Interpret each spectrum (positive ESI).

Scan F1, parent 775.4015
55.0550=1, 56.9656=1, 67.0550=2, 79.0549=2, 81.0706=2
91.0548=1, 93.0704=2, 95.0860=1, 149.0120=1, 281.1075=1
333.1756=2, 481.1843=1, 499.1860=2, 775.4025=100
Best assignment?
Fragments with one fitting formula: 95.0860 C7H11+. No confident formula. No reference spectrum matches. CE 27.5.

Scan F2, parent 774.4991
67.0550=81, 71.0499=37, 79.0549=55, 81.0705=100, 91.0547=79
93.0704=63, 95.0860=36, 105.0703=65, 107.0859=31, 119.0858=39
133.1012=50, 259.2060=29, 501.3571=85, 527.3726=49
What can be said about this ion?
Fragments with one fitting formula: 133.1012 C10H13+, 119.0858 C9H11+, 107.0859 C8H11+, 105.0703 C8H9+, 95.0860 C7H11+. No confident formula. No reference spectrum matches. CE 27.5.

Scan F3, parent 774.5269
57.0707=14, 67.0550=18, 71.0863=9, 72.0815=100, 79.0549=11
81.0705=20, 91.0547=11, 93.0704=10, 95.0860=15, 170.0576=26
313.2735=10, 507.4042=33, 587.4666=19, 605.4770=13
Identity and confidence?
Fragments with one fitting formula: 95.0860 C7H11+. No confident formula. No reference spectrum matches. CE 27.5.

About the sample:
Source given for the study: Cheniella glauca
Instrument: Q Exactive
Project: Reference metabolome of Cheniella glauca, several tissues, redundant spectra removed
